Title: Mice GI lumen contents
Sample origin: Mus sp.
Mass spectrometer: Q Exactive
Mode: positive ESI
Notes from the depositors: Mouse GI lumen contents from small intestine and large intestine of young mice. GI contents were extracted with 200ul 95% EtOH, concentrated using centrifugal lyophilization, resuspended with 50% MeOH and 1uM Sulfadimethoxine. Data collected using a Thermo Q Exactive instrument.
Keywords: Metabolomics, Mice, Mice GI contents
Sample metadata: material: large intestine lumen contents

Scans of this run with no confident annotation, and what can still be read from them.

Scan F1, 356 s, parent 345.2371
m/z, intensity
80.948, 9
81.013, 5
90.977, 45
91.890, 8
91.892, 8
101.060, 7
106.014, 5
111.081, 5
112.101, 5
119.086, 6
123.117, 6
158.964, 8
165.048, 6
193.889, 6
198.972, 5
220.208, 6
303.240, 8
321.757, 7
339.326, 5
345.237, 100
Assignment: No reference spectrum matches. No formula scored well. Small ions: 123.117 C9H15+, 119.086 C9H11+, 111.081 C7H11O+, 101.060 C5H9O2+.

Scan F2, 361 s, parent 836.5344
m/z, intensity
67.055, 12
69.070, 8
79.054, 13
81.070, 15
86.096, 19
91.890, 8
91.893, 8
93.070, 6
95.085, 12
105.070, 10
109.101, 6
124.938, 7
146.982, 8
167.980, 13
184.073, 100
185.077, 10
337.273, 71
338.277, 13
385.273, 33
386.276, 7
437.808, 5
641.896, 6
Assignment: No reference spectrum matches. No formula scored well. Small ions: 109.101 C8H13+, 105.070 C8H9+, 95.085 C7H11+, 93.070 C7H9+, 86.096 C5H12N+, 81.070 C6H9+, 79.054 C6H7+, 69.070 C5H9+, 67.055 C5H7+.

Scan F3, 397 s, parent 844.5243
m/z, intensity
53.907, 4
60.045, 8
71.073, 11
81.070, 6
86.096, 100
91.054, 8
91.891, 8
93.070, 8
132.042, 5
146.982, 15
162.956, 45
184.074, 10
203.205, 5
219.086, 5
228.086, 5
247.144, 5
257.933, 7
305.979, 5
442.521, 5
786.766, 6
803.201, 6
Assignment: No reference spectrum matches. No formula scored well. Small ions: 93.070 C7H9+, 91.054 C7H7+, 86.096 C5H12N+, 81.070 C6H9+, 60.045 C2H6NO+.

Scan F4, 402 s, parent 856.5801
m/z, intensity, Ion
57.070, 8, C4H9+
67.055, 9, C5H7+
71.073, 7, 
81.070, 13, C6H9+
83.086, 10, C6H11+
86.096, 100, C5H12N+
91.054, 8, C7H7+
91.890, 10, 
91.893, 6, 
93.070, 11, C7H9+
95.086, 9, C7H11+
117.070, 9, C9H9+
121.854, 6, 
125.000, 7, 
131.086, 9, C10H11+
146.982, 97, C2H5NaO4P+
184.074, 66, 
257.051, 6, 
548.186, 8, 
551.125, 6, 
775.541, 7, 
814.084, 7, 
Assignment: Probably PC 40:6, C48H84NO8P, as [M+Na]+.

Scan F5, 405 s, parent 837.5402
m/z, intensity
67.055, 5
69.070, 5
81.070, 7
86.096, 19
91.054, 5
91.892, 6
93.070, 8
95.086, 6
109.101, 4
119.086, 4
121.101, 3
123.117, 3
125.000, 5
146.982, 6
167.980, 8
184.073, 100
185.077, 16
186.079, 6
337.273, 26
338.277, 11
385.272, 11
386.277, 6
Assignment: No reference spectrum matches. No formula scored well. Small ions: 95.086 C7H11+, 93.070 C7H9+, 91.054 C7H7+, 86.096 C5H12N+, 81.070 C6H9+, 69.070 C5H9+.

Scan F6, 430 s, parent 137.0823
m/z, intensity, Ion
54.034, 9, C3H4N+ (C3H5N3 lost)
55.029, 17, C2H3N2+ (C4H6N2 lost)
55.042, 9, 
56.050, 28, C3H6N+ (C3H3N3 lost)
68.050, 18, C4H6N+ (C2H3N3 lost)
69.045, 20, C3H5N2+ (C3H4N2 lost)
70.029, 12, 
70.065, 7, C4H8N+ (C2HN3 lost)
80.049, 9, C5H6N+ (CH3N3 lost)
83.060, 17, C4H7N2+ (C2H2N2 lost)
95.060, 48, C5H7N2+ (CH2N2 lost)
96.056, 71, C4H6N3+ (C2H3N lost)
96.068, 17, 
97.040, 24, 
97.063, 7, 
97.076, 33, C5H9N2+ (CN2 lost)
98.071, 8, C4H8N3+ (C2HN lost)
109.076, 23, 
110.071, 19, C5H8N3+ (HCN lost)
111.055, 100, 
121.076, 20, 
137.082, 40, C6H9N4+ (precursor)
Assignment: The ion is C6H9N4+.

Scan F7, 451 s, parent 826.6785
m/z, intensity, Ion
67.055, 5, C5H7+
69.887, 5, 
81.070, 6, C6H9+
93.070, 7, C7H9+
95.086, 9, C7H11+
164.118, 6, 
184.074, 9, 
191.812, 5, 
252.269, 18, C17H34N+
264.268, 100, C18H34N+
265.272, 18, 
280.937, 5, 
282.279, 7, C18H36NO+
312.754, 7, 
327.691, 5, 
427.166, 6, 
617.025, 6, 
Assignment: Probably HexCer 42:2;O3, C48H91NO9, as [M+H]+.

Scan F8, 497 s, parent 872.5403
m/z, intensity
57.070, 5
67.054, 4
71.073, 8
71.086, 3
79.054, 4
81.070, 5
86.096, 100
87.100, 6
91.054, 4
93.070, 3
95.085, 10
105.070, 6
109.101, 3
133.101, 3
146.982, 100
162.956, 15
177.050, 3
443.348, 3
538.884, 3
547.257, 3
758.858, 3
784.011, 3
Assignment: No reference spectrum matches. No formula scored well. Small ions: 105.070 C8H9+, 95.085 C7H11+, 86.096 C5H12N+, 81.070 C6H9+, 57.070 C4H9+.
